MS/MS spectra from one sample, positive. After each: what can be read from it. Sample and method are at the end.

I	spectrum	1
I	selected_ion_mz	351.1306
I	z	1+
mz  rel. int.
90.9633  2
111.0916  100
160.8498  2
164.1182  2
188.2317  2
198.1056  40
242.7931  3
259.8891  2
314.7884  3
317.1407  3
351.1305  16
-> Candidate ion formulas, none certain: C16H23N4OS2+ (score 0.50, explains 62%). Small ions: 111.0916 C6H11N2+. Retention time: 2.9 min.

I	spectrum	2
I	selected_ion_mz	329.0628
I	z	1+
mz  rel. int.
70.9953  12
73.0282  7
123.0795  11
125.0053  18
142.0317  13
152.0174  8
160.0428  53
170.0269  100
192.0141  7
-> Candidate ion formulas, none certain: C13H17N2O4S2+ (score 0.12, explains 85%). Small ions: 73.0282 C3H5O2+. Retention time: 2.8 min.

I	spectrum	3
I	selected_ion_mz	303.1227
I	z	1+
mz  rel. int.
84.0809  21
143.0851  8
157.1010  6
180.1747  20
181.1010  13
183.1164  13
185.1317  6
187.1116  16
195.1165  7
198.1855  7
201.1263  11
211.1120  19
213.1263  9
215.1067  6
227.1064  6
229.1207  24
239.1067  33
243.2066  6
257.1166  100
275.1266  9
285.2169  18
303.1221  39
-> Mass differences fit CH2O2 to 257.1166, CH2O2 + H2O to 239.1067. Small ions: 157.1010 C12H13+, 143.0851 C11H11+, 84.0809 C5H10N+. Commonly read as 84.0809 (lysine or pipecolate immonium), though other structures fit. Retention time: 2.6 min.

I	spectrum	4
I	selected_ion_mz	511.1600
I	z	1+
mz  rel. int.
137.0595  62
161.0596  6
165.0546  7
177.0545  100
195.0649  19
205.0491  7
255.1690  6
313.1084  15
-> Unassigned. Retention time: 2.6 min.

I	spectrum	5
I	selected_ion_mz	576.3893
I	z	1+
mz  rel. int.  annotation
54.0643  5
61.0286  7  C2H5O2+
70.0655  17  C4H8N+
79.8877  6
85.0287  5  C4H5O2+
91.0390  7  C3H7O3+
114.0911  9  C6H12NO+
131.0844  6
145.1013  8  C11H13+
169.8858  6
193.0015  7
253.1946  20  C19H25+
402.4790  6
532.2803  7
558.3760  9
576.3882  100  precursor
-> Ion C33H54NO7+, likely [M+H]+ of C33H53NO7; structure open. Estimated probability 0.74. Retention time: 3.7 min.
Structure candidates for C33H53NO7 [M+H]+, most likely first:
- 3beta-{O-glucopyranosyloxy}-22alphaN-spirosol-5-ene, CC1CCC2(NC1)OC1CC3C4CC=C5CC(OC6OC(CO)C(O)C(O)C6O)CCC5(C)C4CCC3(C)C1C2C, p=39%
- not listed, p=61%

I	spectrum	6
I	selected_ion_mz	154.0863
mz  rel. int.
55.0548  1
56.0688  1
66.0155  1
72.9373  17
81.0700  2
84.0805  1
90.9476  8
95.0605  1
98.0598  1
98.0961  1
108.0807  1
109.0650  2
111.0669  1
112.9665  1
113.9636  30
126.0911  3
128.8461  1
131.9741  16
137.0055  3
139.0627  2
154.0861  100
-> Composition C8H12NO2+; not identified further. Another ion of the same compound would help confirm this. Retention time: 2.6 min.

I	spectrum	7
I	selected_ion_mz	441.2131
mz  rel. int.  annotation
55.0546  6  C4H7+
72.0810  10  C4H10N+
76.0748  5  C3H10NO+
86.0964  5  C5H12N+
97.0760  19  C5H9N2+
98.0600  45  C5H8NO+
114.1021  8  C5H12N3+
115.0866  8  C5H11N2O+
137.0599  39  C8H9O2+
157.1080  12  C6H13N4O+
220.2097  5
225.0714  6
225.0905  26  C15H13O2+
267.1020  14  C17H15O3+ loss of C6H14N4O2
285.1116  17  C17H17O4+ loss of C6H12N4O
403.0022  7
411.0113  7
441.2139  100  precursor
-> Ion C23H29N4O5+, likely [M+H]+ of C23H28N4O5; structure open. Estimated probability 0.72. Retention time: 3.2 min.
Structure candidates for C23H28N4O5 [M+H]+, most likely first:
- N=C(N)NCCCCNC(=O)C1c2cc(CCC(=O)O)ccc2OC1c1ccc(O)cc1 (in silico), p=13%
- N=C(N)NCCCCNC(=O)C1C(c2ccc(O)cc2)C(C(=O)O)C1c1ccc(O)cc1 (in silico), p=3%
- not listed, p=84%

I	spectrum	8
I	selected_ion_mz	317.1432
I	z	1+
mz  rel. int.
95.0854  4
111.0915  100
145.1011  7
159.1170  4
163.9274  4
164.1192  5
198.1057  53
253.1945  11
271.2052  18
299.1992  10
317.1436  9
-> Candidate ion formulas, none certain: C16H21N4OS+ (score 0.69, explains 68%). The first would be C16H20N4OS as [M+H]+. Assuming C16H21N4OS+: main product ions: 198.1057 C9H16N3S+, 159.1170 C12H15+, 145.1011 C11H13+, 111.0915 C6H11N2+, 95.0854 C7H11+. Retention time: 2.6 min.

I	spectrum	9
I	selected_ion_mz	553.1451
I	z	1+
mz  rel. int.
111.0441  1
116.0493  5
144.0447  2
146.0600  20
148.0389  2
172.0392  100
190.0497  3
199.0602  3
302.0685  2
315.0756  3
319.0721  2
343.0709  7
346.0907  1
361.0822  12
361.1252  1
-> Candidate ion formulas, none certain: C27H25N2O11+ (score 0.39, explains 97%). Retention time: 2.7 min.

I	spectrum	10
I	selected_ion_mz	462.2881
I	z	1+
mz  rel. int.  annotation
56.0499  11  C3H6N+
90.0380  6  C3H8NS+
104.0526  37  C4H10NS+
111.0900  7
123.0433  8  C7H7O2+
133.0319  48  C5H9O2S+
150.0580  100  C5H12NO2S+
272.1704  8
444.3083  9
-> Ion formula probably C23H44NO6S+. Estimated probability 0.52. Retention time: 3.6 min.

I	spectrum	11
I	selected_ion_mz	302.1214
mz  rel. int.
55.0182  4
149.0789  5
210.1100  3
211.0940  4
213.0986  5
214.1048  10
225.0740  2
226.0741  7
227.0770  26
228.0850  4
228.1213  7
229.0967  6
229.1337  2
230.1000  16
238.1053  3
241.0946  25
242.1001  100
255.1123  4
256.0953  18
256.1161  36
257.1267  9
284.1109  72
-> Candidate ion formulas, none certain: C11H21NNaO7+ (score 0.72, explains 72%); C17H20NO2S+ (score 0.17, explains 49%). The first would be C11H21NO7 as [M+Na]+. Assuming C11H21NNaO7+: peaks explained: 284.1109 C11H19NNaO6+, 256.1161 C10H19NNaO5+, 242.1001 C9H17NNaO5+, 230.1000 C8H17NNaO5+, 228.1213 C9H19NNaO4+, 214.1048 C8H17NNaO4+, 55.0182 C3H3O+. Mass differences fit H2O to 284.1109, CH2O2 to 256.1161, C2H4O2 to 242.1001. Retention time: 3.6 min.

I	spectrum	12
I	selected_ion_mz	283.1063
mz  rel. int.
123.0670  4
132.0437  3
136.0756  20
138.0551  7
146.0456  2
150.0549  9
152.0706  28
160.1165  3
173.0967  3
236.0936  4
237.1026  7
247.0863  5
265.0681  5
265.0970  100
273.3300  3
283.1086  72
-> Small ions: 152.0706 C8H10NO2+, 138.0551 C7H8NO2+, 136.0756 C8H10NO+. Commonly read as 136.0756 (tyrosine immonium), though other structures fit. Retention time: 2.7 min.

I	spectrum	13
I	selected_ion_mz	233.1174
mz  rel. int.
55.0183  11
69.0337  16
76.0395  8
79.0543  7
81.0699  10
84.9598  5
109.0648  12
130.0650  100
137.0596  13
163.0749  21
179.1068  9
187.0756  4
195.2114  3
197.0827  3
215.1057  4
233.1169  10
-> Ion formula probably C14H17O3+. Some main peaks are unassigned, so the spectrum may be mixed. Retention time: 2.6 min.

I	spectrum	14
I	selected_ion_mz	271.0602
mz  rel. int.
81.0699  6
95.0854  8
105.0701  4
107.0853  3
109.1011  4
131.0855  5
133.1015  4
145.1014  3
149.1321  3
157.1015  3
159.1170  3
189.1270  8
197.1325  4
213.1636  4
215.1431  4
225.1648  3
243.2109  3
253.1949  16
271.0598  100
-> Composition C15H11O5+; not identified further. Another ion of the same compound would help confirm this. Retention time: 3.4 min.

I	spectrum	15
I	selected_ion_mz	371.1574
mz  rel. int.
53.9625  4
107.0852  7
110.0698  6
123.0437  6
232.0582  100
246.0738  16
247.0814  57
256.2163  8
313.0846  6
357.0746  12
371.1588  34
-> Candidate ion formulas, none certain: C18H24N2NaO5+ (score 0.20, explains 73%). Small ions: 123.0437 C7H7O2+, 107.0852 C8H11+. Retention time: 3.6 min.

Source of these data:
Source given for the study: environmental samples
Acquired on: Q Exactive
Preparation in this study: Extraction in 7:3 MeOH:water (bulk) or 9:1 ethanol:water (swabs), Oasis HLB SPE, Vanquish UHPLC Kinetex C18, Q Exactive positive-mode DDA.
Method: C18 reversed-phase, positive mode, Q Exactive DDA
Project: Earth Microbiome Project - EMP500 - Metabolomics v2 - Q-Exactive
